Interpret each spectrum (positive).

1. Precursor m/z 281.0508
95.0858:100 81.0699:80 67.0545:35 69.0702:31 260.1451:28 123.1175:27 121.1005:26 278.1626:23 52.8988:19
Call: Likely siloxane background ion. A better scan would help confirm this. It comes off at 354 s.

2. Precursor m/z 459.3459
459.3468:100[C29H47O4+ (precursor)] 95.0856:27[C7H11+] 163.1482:25[C12H19+] 417.2880:24 121.1014:19[C9H13+] 149.0963:19[C10H13O+] 109.1012:18[C8H13+] 81.0700:10[C6H9+] 93.0701:10[C7H9+] 107.0856:10[C8H11+] 418.2903:8 119.0854:7[C9H11+] 160.1216:6 165.0917:6[C10H13O2+] 133.1009:6[C10H13+] 178.1666:6 173.1323:5[C13H17+] 416.2785:5
Call: Tentative composition C29H47O4+. It comes off at 345 s.
Candidates for C29H46O4 [M+H]+, with the chance of each: 0.07 CC(C(O)CC=CC(=O)O)C1CCC2(C)C3=C(CCC12C)C1(C)CCC(O)C(C)(C)C1CC3; 0.05 CC1CCCC2(C)CCC3(C)C(=CCC4C5(C)CC(O)C(O)C(C)(C(=O)O)C5CCC43C)C12; 0.88 something else

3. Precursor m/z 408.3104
355.2630:100[C24H35O2+ (2 H2O + NH3 lost)] 337.2522:46[C24H33O+ (H9NO3 lost)] 243.2104:30[C18H27+ (C6H15NO4 lost)] 373.2735:30[C24H37O3+ (H2O + NH3 lost)] 356.2663:12 319.2415:11[C24H31+ (H11NO4 lost)] 135.1167:10[C10H15+] 95.0855:10[C7H11+] 161.1325:8[C12H17+] 213.1636:8[C16H21+ (C8H21NO4 lost)] 147.1167:8[C11H15+] 107.0856:8[C8H11+] 121.1011:8[C9H13+] 159.1168:8[C12H15+] 75.0265:8 109.1012:6[C8H13+] 81.0700:6[C6H9+] 187.1480:6[C14H19+]
Call: Tentatively 7alpha-hydroxy-3-oxo-5beta-cholan-24-oate, CC(CCC(=O)O)C1CCC2C3C(O)CC4CC(=O)CCC4(C)C3CCC12C or a related isomer (C24H38O4, [M+NH4]+). Class: Steroids and steroid derivatives. It comes off at 348 s.
Candidates for C24H38O4 [M+NH4]+, with the chance of each: 0.30 Apocholic acid, CC(CCC(=O)O)C1CCC2=C3CCC4CC(O)CCC4(C)C3CC(O)C21C; 0.12 7alpha-hydroxy-3-oxo-5beta-cholan-24-oate, CC(CCC(=O)O)C1CCC2C3C(O)CC4CC(=O)CCC4(C)C3CCC12C; 0.58 something else

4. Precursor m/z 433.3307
273.2209:100[C19H29O+ (C8H16O3 lost)] 255.2106:89[C19H27+ (C8H18O4 lost)] 357.2795:25[C24H37O2+ (C3H8O2 lost)] 290.2186:24 415.3256:20 147.1169:20[C11H15+] 161.1323:19[C12H17+] 433.3318:16[C27H45O4+ (precursor)] 416.2444:15 173.1331:13[C13H17+] 109.1011:12[C8H13+] 107.0855:11[C8H11+] 274.2241:11 85.0650:11[C5H9O+] 159.1170:11[C12H15+] 121.1013:11[C9H13+] 81.0702:11[C6H9+] 145.1013:11[C11H13+]
Call: Tentatively Barbourgenin, CC1C2C(CC3C4CCC5CC(O)CCC5(C)C4CCC32C)OC12CCC(CO)CO2 or a related isomer (C27H44O4, [M+H]+). It comes off at 344 s.
Candidates for C27H44O4 [M+H]+, with the chance of each: 0.05 Barbourgenin, CC1C2C(CC3C4CCC5CC(O)CCC5(C)C4CCC32C)OC12CCC(CO)CO2; 0.05 CC1COC(C2(O)OC3CC4C5CCC6CC(O)CCC6(C)C5CCC4(C)C3C2C)C1; 0.90 something else

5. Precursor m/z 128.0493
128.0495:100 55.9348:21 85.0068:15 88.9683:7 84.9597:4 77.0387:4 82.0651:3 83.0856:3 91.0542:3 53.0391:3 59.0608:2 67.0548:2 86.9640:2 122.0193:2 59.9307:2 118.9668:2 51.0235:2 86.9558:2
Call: The ion is C9H6N+. This ion alone may not settle the call. It comes off at 354 s.

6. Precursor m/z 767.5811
357.2787:100[C24H37O2+] 339.2683:14[C24H35O+] 358.2817:11 215.1796:11[C16H23+] 321.2570:7[C24H33+] 135.1169:7[C10H15+] 243.2106:7[C18H27+] 195.1376:6[C12H19O2+] 95.0856:6[C7H11+] 175.1479:6[C13H19+] 221.1543:5[C14H21O2+] 247.1690:5[C16H23O2+] 161.1321:5[C12H17+] 275.2004:5[C18H27O2+] 81.0700:5[C6H9+] 121.1011:5[C9H13+] 147.1163:5[C11H15+] 229.1945:4[C17H25+]
Call: Tentatively CC(CCC(=O)OC1CCC2(C)C(CCC3C2CC(O)C2(C)C(C(C)CCC(=O)O)CCC32)C1)C1CCC2C3CCC4CC(O)CCC4(C)C3CC(O)C12C or a related isomer (C48H78O7, [M+H]+). Class: Steroids and steroid derivatives. It comes off at 347 s.

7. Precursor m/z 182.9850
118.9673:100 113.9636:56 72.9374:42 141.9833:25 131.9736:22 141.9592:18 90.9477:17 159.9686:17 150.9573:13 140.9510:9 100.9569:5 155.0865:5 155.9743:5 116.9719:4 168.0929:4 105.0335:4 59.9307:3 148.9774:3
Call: Likely inorganic or metal-containing ion. It comes off at 351 s.

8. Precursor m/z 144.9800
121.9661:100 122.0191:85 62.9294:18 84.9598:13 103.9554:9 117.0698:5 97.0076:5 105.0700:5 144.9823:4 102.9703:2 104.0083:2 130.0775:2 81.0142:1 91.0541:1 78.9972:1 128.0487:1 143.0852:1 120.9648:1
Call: Likely inorganic or metal-containing ion. It comes off at 362 s.

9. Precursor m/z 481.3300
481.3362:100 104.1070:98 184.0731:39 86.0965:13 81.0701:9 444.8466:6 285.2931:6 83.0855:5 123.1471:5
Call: By mass alone: 104.1070 C5H14NO+, 86.0965 C5H12N+, 83.0855 C6H11+, 81.0701 C6H9+. Commonly read as 104.1070 (choline), though other structures fit. It comes off at 358 s.

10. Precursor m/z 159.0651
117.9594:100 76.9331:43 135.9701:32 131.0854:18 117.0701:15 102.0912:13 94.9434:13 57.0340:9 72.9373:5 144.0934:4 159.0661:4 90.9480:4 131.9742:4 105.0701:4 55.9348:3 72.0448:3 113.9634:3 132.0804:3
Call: Likely inorganic or metal-containing ion. A better scan would help confirm this. It comes off at 352 s.

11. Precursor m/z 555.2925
155.0102:100[C3H8O5P+] 313.2727:55[C19H37O3+] 98.9840:34[H4O4P+] 95.0856:11[C7H11+] 57.0703:10[C4H9+] 71.0858:10[C5H11+] 81.0700:8[C6H9+] 83.0858:7[C6H11+] 97.1013:7[C7H13+] 388.3958:6 109.1013:6[C8H13+] 69.0701:5[C5H9+] 70.8886:4
Call: Likely the lipid LPI 16:0 (C25H49O12P, [M+H-H2O]+). It comes off at 363 s.

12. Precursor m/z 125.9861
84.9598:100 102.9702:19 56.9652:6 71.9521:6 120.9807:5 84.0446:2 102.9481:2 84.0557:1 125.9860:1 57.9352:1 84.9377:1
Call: Reads as calcium adduct ion (CaC3H4NO2+). It comes off at 364 s.

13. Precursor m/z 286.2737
286.2737:100[C17H36NO2+ (precursor)] 256.2641:43[C16H34NO+ (CH2O lost)] 268.2636:40[C17H34NO+ (H2O lost)] 268.2279:32 62.0604:15[C2H8NO+] 86.0601:13[C4H8NO+] 60.0448:11[C2H6NO+] 71.0858:11[C5H11+] 240.2689:10[C16H34N+ (CH2O2 lost)] 109.1011:10[C8H13+ (C9H23NO2 lost)] 81.0697:9[C6H9+] 69.0705:8[C5H9+] 57.0704:8[C4H9+] 83.0855:7[C6H11+] 118.1439:7 127.1395:6 107.9743:6 84.9598:6
Call: Likely formula C17H35NO2 ([M+H]+, ion C17H36NO2+). It comes off at 353 s.
Candidates for C17H35NO2 [M+H]+, with the chance of each: 0.22 3-dehydro-15-methylhexadecasphinganine, CC(C)CCCCCCCCCCCC(=O)C(N)CO; 0.03 Pentadecanoyl Ethanolamide, CCCCCCCCCCCCCCC(=O)NCCO; 0.75 something else

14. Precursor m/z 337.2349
337.2329:100[C18H34NaO4+ (precursor)] 209.1326:23 95.0855:22[C7H11+] 81.0701:16[C6H9+] 319.2413:9 109.1013:9[C8H13+] 227.1436:8 67.0546:8[C5H7+] 69.0701:5[C5H9+] 133.1007:5[C10H13+] 123.1168:4[C9H15+] 93.0701:4[C7H9+]
Call: Likely formula C18H34O4 ([M+Na]+, ion C18H34NaO4+). It comes off at 354 s.

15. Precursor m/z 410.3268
356.2664:100 357.2738:57 338.2557:49 95.0854:46[C7H11+] 244.2137:46 133.1011:37[C10H13+] 81.0699:37[C6H9+] 161.1323:36[C12H17+] 121.1012:35[C9H13+] 107.0854:35[C8H11+] 149.1325:35[C11H17+] 135.1166:35[C10H15+] 119.0855:34[C9H11+] 109.1011:34[C8H13+] 147.1168:33[C11H15+] 243.2111:31 374.2766:25 159.1172:25[C12H15+]
Call: Likely formula C24H40O4 ([M+NH4]+, ion C24H44NO4+). It comes off at 347 s.
Candidates for C24H40O4 [M+NH4]+, with the chance of each: 0.11 Hyodeoxycholic acid, CC(CCC(=O)O)C1CCC2C3CC(O)C4CC(O)CCC4(C)C3CCC12C; 0.07 C=C1CCCC2C1(C)CCC(C)C2(C)CCC1(C)CCC(C(C)C(=O)O)OO1; 0.07 CC(CCC(=O)O)C1CCC2C3CCC4CC(O)CCC4(C)C3C(O)CC12C; 0.05 CC(CCC(=O)O)C1CCC2C3CCC4(O)CC(O)CCC4(C)C3CCC12C; 0.04 Avideoxycholic acid, CC(CCC(=O)O)C1C(O)CC2C3CCC4CC(O)CCC4(C)C3CCC21C; 0.66 something else

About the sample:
Sample origin: Mus musculus
Acquired on: Q Exactive
Study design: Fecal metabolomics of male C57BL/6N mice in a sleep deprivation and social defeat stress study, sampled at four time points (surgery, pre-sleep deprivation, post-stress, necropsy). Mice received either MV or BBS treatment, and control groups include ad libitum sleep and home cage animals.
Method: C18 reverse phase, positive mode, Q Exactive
Material: stool
Treatment: MV
Sleep: ad libitum
Latitude and longitude as deposited: 42.06 N, 87.67 W
Extract: methanol-water (1:1)
Strain: C57BL/6N
Time: surgery
Dataset: ONR Primary - Stool
MassIVE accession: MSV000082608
